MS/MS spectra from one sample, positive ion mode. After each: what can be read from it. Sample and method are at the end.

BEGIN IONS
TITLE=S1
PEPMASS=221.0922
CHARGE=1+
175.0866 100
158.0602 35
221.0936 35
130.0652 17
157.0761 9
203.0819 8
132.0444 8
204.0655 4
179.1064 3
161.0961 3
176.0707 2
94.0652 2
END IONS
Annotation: [M+H]+ of C11H12N2O3; best candidate, uncertain: Oxindolylalanine, NC(CC1C(=O)Nc2ccccc21)C(=O)O. It comes off at 1.7 min.
Structure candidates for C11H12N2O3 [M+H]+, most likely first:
Oxindolylalanine, NC(CC1C(=O)Nc2ccccc21)C(=O)O, p=0.64
O=C(O)C1CC2c3ccccc3NOC2N1, p=0.04
2-(3-amino-2-oxo-3,4-dihydro-1H-quinolin-4-yl)acetic acid, NC1C(=O)Nc2ccccc2C1CC(=O)O, p=0.04
O=C(O)C1CC2(O)c3ccccc3NC2N1, p=0.03
other, p=0.25
Annotated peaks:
221.0936 = C11H13N2O3+ precursor
204.0655 = C11H10NO3+
203.0819 = C11H11N2O2+
175.0866 = C10H11N2O+
158.0602 = C10H8NO+
157.0761 = C10H9N2+
132.0444 = C8H6NO+
130.0652 = C9H8N+

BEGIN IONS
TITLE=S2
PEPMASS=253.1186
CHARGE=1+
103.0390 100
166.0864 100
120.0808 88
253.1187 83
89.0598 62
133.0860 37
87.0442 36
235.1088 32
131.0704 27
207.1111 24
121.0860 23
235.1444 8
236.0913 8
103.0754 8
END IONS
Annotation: [M+H]+ of C12H16N2O4; a weak lead is Ser-phe, NC(CO)C(=O)NC(Cc1ccccc1)C(=O)O or something close to it. It comes off at 2.5 min.
Annotated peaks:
253.1187 = C12H17N2O4+ precursor
236.0913 = C12H14NO4+
166.0864 = C9H12NO2+
131.0704 = C6H11O3+
120.0808 = C8H10N+
103.0754 = C5H11O2+
103.0390 = C4H7O3+
89.0598 = C4H9O2+
87.0442 = C4H7O2+

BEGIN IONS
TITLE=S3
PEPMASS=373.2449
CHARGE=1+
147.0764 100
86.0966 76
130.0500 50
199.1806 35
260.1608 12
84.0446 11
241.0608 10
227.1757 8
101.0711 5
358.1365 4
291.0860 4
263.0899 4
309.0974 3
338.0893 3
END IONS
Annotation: [M+H]+ of C17H32N4O5; a weak lead is Ile-Ile-Gln, CCC(C)C(N)C(=O)NC(C(=O)NC(CCC(N)=O)C(=O)O)C(C)CC or something close to it. It comes off at 2.6 min.
Structure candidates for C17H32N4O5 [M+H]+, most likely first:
Leu-Leu-Gln, CC(C)CC(N)C(=O)NC(CC(C)C)C(=O)NC(CCC(N)=O)C(=O)O, p=0.12
Ile-Ile-Gln, CCC(C)C(N)C(=O)NC(C(=O)NC(CCC(N)=O)C(=O)O)C(C)CC, p=0.09
Leu-Ile-Gln, CCC(C)C(NC(=O)C(N)CC(C)C)C(=O)NC(CCC(N)=O)C(=O)O, p=0.08
Ile-Leu-Gln, CCC(C)C(N)C(=O)NC(CC(C)C)C(=O)NC(CCC(N)=O)C(=O)O, p=0.07
other, p=0.64
Annotated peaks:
260.1608 = C11H22N3O4+
227.1757 = C12H23N2O2+
199.1806 = C11H23N2O+
147.0764 = C5H11N2O3+
130.0500 = C5H8NO3+
101.0711 = C4H9N2O+
86.0966 = C5H12N+
84.0446 = C4H6NO+

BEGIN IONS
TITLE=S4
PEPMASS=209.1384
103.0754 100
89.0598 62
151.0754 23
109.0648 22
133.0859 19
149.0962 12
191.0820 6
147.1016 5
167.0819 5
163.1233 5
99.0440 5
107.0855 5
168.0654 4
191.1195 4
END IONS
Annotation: Likely COCCOCCOCCOCCO (C9H20O5, [M+H]+). It comes off at 2.8 min.
Structure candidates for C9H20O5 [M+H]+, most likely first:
COCCOCCOCCOCCO, p=0.78
other, p=0.22
Annotated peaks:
147.1016 = C7H15O3+ (*CCOCCOCCOC)
109.0648 = C7H9O+
107.0855 = C8H11+
103.0754 = C5H11O2+ (*CCOCCOC)
99.0440 = C5H7O2+
89.0598 = C4H9O2+

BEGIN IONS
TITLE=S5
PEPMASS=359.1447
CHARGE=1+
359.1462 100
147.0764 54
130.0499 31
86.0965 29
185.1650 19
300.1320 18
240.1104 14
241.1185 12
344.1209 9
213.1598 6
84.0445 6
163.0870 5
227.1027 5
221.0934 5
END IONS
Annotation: Formula candidates: C15H23N2O8+ (score 0.67, explains 87%). Assuming C15H23N2O8+: peaks explained: 241.1185 C11H17N2O4+, 227.1027 C10H15N2O4+, 213.1598 C11H21N2O2+, 163.0870 C9H11N2O+, 147.0764 C5H11N2O3+, 130.0499 C5H8NO3+, 86.0965 C5H12N+, 84.0445 C4H6NO+. It comes off at 1.9 min.

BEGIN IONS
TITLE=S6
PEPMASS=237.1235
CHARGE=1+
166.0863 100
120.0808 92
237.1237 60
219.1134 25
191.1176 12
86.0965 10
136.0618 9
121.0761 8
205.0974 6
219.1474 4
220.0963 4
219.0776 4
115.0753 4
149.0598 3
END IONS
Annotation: [M+H]+ of C12H16N2O3; a weak lead is Ala-phe, CC(N)C(=O)NC(Cc1ccccc1)C(=O)O or something close to it. It comes off at 2.7 min.
Annotated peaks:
237.1237 = C12H17N2O3+ precursor
219.1134 = C12H15N2O2+
205.0974 = C11H13N2O2+
191.1176 = C11H15N2O+
166.0863 = C9H12NO2+
121.0761 = C7H9N2+
120.0808 = C8H10N+
86.0965 = C5H12N+

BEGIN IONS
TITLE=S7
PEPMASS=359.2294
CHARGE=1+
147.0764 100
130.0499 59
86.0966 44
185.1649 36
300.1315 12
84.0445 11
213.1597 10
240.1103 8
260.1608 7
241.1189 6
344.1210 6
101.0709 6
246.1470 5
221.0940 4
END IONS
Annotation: Likely formula C16H30N4O5 ([M+H]+, ion C16H31N4O5+). It comes off at 1.7 min.
Structure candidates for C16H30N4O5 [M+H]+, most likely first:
Val-Leu-Gln, CC(C)CC(NC(=O)C(N)C(C)C)C(=O)NC(CCC(N)=O)C(=O)O, p=0.21
Val-Ile-Gln, CCC(C)C(NC(=O)C(N)C(C)C)C(=O)NC(CCC(N)=O)C(=O)O, p=0.12
other, p=0.67
Annotated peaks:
260.1608 = C11H22N3O4+
241.1189 = C11H17N2O4+
213.1597 = C11H21N2O2+
185.1649 = C10H21N2O+
147.0764 = C5H11N2O3+
130.0499 = C5H8NO3+
101.0709 = C4H9N2O+
86.0966 = C5H12N+
84.0445 = C4H6NO+

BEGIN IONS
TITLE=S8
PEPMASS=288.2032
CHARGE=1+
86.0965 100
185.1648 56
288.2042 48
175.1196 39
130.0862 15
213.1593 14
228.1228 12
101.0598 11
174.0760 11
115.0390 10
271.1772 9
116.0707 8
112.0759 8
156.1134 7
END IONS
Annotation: Ion formula probably C12H26N5O3+. The call may need more than this one scan. It comes off at 2.0 min.
Annotated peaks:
288.2042 = C12H26N5O3+ precursor
271.1772 = C12H23N4O3+
228.1228 = C9H16N4O3+•
213.1593 = C11H21N2O2+
185.1648 = C10H21N2O+
175.1196 = C6H15N4O2+
156.1134 = C7H14N3O+
130.0862 = C6H12NO2+
116.0707 = C5H10NO2+
115.0390 = C5H7O3+
112.0759 = C6H10NO+
101.0598 = C5H9O2+
86.0965 = C5H12N+

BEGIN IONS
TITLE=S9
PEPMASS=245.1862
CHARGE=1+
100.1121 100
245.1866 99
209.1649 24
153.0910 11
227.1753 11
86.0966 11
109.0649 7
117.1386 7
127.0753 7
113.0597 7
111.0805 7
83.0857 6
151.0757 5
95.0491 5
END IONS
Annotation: Likely formula C12H24N2O3 ([M+H]+, ion C12H25N2O3+). This scan alone may not settle the call. It comes off at 2.2 min.
Structure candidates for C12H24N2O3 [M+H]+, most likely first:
6-(6-aminohexylamino)-6-oxohexanoic acid, NCCCCCCNC(=O)CCCCC(=O)O (in silico), p=0.20
other, p=0.80
Annotated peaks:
245.1866 = C12H25N2O3+ precursor
227.1753 = C12H23N2O2+
209.1649 = C12H21N2O+
153.0910 = C9H13O2+
127.0753 = C7H11O2+
117.1386 = C6H17N2+
113.0597 = C6H9O2+
111.0805 = C7H11O+
109.0649 = C7H9O+
100.1121 = C6H14N+
95.0491 = C6H7O+
86.0966 = C5H12N+
83.0857 = C6H11+

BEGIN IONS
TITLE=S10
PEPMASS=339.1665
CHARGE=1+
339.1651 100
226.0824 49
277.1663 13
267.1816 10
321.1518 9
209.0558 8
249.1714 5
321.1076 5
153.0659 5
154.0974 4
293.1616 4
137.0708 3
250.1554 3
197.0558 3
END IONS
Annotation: Ion formula probably C15H23N4O5+. It comes off at 2.5 min.
Annotated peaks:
339.1651 = C15H23N4O5+ precursor
293.1616 = C14H21N4O3+
277.1663 = C14H21N4O2+
267.1816 = C13H23N4O2+
250.1554 = C13H20N3O2+
249.1714 = C13H21N4O+
226.0824 = C9H12N3O4+
209.0558 = C9H9N2O4+
197.0558 = C8H9N2O4+
154.0974 = C7H12N3O+
153.0659 = C7H9N2O2+
137.0708 = C7H9N2O+

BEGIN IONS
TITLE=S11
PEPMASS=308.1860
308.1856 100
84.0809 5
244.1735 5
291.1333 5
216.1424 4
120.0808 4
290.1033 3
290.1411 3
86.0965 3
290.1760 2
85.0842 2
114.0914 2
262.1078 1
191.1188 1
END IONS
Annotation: Ion formula probably C17H26NO4+. This scan alone may not settle the call. It comes off at 2.7 min.

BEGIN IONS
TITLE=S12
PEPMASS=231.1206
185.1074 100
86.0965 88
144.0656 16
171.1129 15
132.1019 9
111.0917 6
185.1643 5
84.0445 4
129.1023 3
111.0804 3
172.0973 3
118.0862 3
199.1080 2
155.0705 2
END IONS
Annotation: Low-mass fragments fit 171.1129 C8H15N2O2+, 111.0917 C6H11N2+, 86.0965 C5H12N+. Possible markers: 86.0965 (leucine or isoleucine immonium). It comes off at 2.5 min.

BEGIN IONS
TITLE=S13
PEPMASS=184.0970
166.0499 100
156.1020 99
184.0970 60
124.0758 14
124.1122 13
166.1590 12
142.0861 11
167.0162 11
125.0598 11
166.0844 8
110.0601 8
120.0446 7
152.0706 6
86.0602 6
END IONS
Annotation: Likely formula C9H13NO3 ([M+H]+, ion C9H14NO3+). It comes off at 2.4 min.
Structure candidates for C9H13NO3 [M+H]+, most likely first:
3-acetyl-5-propylpyrrolidine-2,4-dione, CCCC1NC(=O)C(C(C)=O)C1=O, p=0.13
other, p=0.87
Annotated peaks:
184.0970 = C9H14NO3+ precursor
156.1020 = C8H14NO2+
152.0706 = C8H10NO2+
142.0861 = C7H12NO2+
125.0598 = C7H9O2+
124.0758 = C7H10NO+
120.0446 = C7H6NO+
110.0601 = C6H8NO+
86.0602 = C4H8NO+

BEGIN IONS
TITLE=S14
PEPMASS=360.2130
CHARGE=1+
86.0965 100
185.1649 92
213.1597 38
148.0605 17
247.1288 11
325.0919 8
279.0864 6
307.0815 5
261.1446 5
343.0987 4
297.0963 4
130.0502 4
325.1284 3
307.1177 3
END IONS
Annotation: [M+H]+ of C16H29N3O6; a weak lead is Ile-Val-Glu, CCC(C)C(N)C(=O)NC(C(=O)NC(CCC(=O)O)C(=O)O)C(C)C or something close to it. It comes off at 2.2 min.
Structure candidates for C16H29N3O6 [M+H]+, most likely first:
Leu-Val-Glu, CC(C)CC(N)C(=O)NC(C(=O)NC(CCC(=O)O)C(=O)O)C(C)C, p=0.18
Ile-Val-Glu, CCC(C)C(N)C(=O)NC(C(=O)NC(CCC(=O)O)C(=O)O)C(C)C, p=0.09
Val-Leu-Glu, CC(C)CC(NC(=O)C(N)C(C)C)C(=O)NC(CCC(=O)O)C(=O)O, p=0.04
other, p=0.69
Annotated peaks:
261.1446 = C11H21N2O5+
247.1288 = C10H19N2O5+
213.1597 = C11H21N2O2+
185.1649 = C10H21N2O+
148.0605 = C5H10NO4+
86.0965 = C5H12N+

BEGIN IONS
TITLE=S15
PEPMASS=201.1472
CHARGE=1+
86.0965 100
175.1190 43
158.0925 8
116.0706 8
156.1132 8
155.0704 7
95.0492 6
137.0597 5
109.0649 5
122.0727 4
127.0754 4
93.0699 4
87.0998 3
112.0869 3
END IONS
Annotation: Low-mass fragments fit 158.0925 C6H12N3O2+, 156.1132 C7H14N3O+. It comes off at 2.0 min.

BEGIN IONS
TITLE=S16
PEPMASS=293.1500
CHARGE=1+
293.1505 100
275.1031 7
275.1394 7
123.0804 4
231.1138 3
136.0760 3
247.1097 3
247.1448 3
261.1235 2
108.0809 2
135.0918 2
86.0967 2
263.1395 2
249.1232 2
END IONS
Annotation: Ion formula probably C15H21N2O4+. It comes off at 2.4 min.
Annotated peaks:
293.1505 = C15H21N2O4+ precursor
275.1394 = C15H19N2O3+
263.1395 = C14H19N2O3+
261.1235 = C14H17N2O3+
249.1232 = C13H17N2O3+
247.1448 = C14H19N2O2+
231.1138 = C13H15N2O2+
136.0760 = C8H10NO+
135.0918 = C8H11N2+
108.0809 = C7H10N+
86.0967 = C5H12N+

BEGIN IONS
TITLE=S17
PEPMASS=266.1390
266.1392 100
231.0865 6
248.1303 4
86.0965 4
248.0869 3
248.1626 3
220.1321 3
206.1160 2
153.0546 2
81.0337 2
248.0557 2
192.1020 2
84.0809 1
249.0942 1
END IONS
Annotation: Ion formula probably C14H20NO4+. It comes off at 1.4 min.
Annotated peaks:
266.1392 = C14H20NO4+ precursor
192.1020 = C11H14NO2+
153.0546 = C8H9O3+
86.0965 = C5H12N+
84.0809 = C5H10N+
81.0337 = C5H5O+

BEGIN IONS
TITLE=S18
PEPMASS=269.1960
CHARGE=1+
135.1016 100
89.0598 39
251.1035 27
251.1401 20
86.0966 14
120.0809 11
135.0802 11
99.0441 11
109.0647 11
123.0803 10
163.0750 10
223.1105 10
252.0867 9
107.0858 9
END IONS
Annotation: The ion at 135.1016 would be the monomer if this is a proton-bound dimer. Low-mass fragments fit 135.1016 C6H15O3+, 120.0809 C8H10N+, 86.0966 C5H12N+. It comes off at 2.4 min.

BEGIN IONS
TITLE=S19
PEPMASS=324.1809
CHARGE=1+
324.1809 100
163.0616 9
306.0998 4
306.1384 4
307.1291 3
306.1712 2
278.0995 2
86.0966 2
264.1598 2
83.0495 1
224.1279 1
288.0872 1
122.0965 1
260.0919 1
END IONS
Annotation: Mass differences fit H2O to 306.1712, C2H4O2 to 264.1598. Low-mass fragments fit 122.0965 C8H12N+, 86.0966 C5H12N+, 83.0495 C5H7O+. Possible markers: 86.0966 (leucine or isoleucine immonium). It comes off at 2.2 min.

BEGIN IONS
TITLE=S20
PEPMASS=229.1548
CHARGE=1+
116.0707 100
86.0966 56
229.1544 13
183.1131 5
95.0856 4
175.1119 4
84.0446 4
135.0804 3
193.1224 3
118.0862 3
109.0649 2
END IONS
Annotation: [M+H]+ of C11H20N2O3; a weak lead is H-Ile-Pro-OH, CCC(C)C(N)C(=O)N1CCCC1C(=O)O or something close to it. It comes off at 2.5 min.
Structure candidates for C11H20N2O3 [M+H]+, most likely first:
H-Ile-Pro-OH, CCC(C)C(N)C(=O)N1CCCC1C(=O)O, p=0.18
Leucylproline, CC(C)CC(N)C(=O)N1CCCC1C(=O)O, p=0.14
other, p=0.68
Annotated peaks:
229.1544 = C11H21N2O3+ precursor
183.1131 = C9H15N2O2+
116.0707 = C5H10NO2+
86.0966 = C5H12N+

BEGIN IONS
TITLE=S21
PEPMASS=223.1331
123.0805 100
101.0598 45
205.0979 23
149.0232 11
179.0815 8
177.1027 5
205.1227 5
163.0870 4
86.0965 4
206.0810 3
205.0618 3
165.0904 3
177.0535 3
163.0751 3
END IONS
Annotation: Ion formula probably C13H19O3+. This ion alone may not settle the call. It comes off at 1.5 min.
Annotated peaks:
205.1227 = C13H17O2+
101.0598 = C5H9O2+

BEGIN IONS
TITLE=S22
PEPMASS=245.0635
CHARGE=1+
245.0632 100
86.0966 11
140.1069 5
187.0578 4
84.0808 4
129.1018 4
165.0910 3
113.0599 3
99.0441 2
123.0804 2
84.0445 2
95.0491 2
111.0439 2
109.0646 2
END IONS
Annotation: Low-mass fragments fit 113.0599 C6H9O2+, 111.0439 C6H7O2+, 109.0646 C7H9O+, 99.0441 C5H7O2+, 95.0491 C6H7O+, 84.0445 C4H6NO+. Possible markers: 84.0445 (glutamate or glutamine fragment). It comes off at 1.9 min.

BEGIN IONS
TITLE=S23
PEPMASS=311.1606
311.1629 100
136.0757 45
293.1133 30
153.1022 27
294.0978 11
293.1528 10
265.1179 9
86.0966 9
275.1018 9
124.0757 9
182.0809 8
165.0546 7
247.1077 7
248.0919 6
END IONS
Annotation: Mass differences fit C2H6O to 265.1179. Low-mass fragments fit 153.1022 C8H13N2O+, 136.0757 C8H10NO+, 124.0757 C7H10NO+, 86.0966 C5H12N+. Possible markers: 136.0757 (tyrosine immonium), 86.0966 (leucine or isoleucine immonium). It comes off at 1.9 min.

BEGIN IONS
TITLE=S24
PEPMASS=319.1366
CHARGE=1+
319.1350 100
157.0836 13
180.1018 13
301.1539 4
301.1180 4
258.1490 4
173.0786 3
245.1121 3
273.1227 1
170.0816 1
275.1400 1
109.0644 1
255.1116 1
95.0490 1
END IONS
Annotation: Ion formula probably C12H24NaO8+. This scan alone may not settle the call. It comes off at 2.2 min.

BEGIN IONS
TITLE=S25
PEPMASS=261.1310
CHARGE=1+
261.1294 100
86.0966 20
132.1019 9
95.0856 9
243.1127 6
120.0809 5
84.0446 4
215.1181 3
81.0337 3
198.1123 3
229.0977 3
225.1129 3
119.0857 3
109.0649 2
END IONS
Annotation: Low-mass fragments fit 132.1019 C6H14NO2+, 120.0809 C8H10N+, 119.0857 C9H11+, 109.0649 C7H9O+, 95.0856 C7H11+, 86.0966 C5H12N+, 84.0446 C4H6NO+, 81.0337 C5H5O+. Possible markers: 120.0809 (phenylalanine immonium), 86.0966 (leucine or isoleucine immonium), 84.0446 (glutamate or glutamine fragment). It comes off at 2.6 min.

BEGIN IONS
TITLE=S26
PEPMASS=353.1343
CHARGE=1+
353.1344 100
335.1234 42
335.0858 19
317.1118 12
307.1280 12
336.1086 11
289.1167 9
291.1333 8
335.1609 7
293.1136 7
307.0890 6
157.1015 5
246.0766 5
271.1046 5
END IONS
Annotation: Ion formula probably C16H21N2O7+. It comes off at 1.7 min.
Annotated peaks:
353.1344 = C16H21N2O7+ precursor
336.1086 = C16H18NO7+
335.1234 = C16H19N2O6+
307.1280 = C15H19N2O5+
293.1136 = C14H17N2O5+
291.1333 = C15H19N2O4+
271.1046 = C12H17NO6+•
246.0766 = C13H12NO4+
157.1015 = C12H13+

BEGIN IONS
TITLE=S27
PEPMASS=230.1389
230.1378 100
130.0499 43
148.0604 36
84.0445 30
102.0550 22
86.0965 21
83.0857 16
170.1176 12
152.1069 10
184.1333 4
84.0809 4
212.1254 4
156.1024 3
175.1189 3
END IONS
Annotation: Likely 2-(cyclohexylamino)pentanedioic acid, O=C(O)CCC(NC1CCCCC1)C(=O)O (C11H19NO4, [M+H]+). It comes off at 2.0 min.
Structure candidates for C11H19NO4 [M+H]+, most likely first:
2-(cyclohexylamino)pentanedioic acid, O=C(O)CCC(NC1CCCCC1)C(=O)O, p=0.71
other, p=0.29
Annotated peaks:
230.1378 = C11H20NO4+ precursor
184.1333 = C10H18NO2+
170.1176 = C9H16NO2+ (*CC(NC1CCCCC1)C(=O)O)
156.1024 = C8H14NO2+ (*C(NC1CCCCC1)C(=O)O)
152.1069 = C9H14NO+
148.0604 = C5H10NO4+ (*NC(CCC(=O)O)C(=O)O)
130.0499 = C5H8NO3+
102.0550 = C4H8NO2+
86.0965 = C5H12N+
84.0809 = C5H10N+
84.0445 = C4H6NO+
83.0857 = C6H11+ (*C1CCCCC1)

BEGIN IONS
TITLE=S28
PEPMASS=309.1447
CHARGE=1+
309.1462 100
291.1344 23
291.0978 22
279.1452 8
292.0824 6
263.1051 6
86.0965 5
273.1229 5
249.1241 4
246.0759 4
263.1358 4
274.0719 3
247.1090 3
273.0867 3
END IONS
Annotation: Composition C15H21N2O5+; not identified further. It comes off at 2.3 min.

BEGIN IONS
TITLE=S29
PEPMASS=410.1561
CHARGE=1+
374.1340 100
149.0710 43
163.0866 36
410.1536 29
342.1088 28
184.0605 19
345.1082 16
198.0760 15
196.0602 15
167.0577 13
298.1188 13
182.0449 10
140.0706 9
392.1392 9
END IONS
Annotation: Ion formula probably C18H24N3O8+. It comes off at 2.4 min.
Annotated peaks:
410.1536 = C18H24N3O8+ precursor
374.1340 = C18H20N3O6+
345.1082 = C17H17N2O6+
342.1088 = C17H16N3O5+
298.1188 = C16H16N3O3+
198.0760 = C9H12NO4+
196.0602 = C9H10NO4+
184.0605 = C8H10NO4+
182.0449 = C8H8NO4+
167.0577 = C8H9NO3+•
163.0866 = C9H11N2O+
149.0710 = C8H9N2O+
140.0706 = C7H10NO2+

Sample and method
Source given for the study: environmental samples
Mass spectrometer: Q Exactive
Preparation in this study: DOM solid-phase extracted on PPL cartridges, eluted with methanol; LC-MS on Q Exactive.
Material: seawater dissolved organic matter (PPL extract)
Extract: PPL solid-phase extraction, methanol
Setting: water depth 2 m
Study: DOM - Patagonia Fjord
Tags: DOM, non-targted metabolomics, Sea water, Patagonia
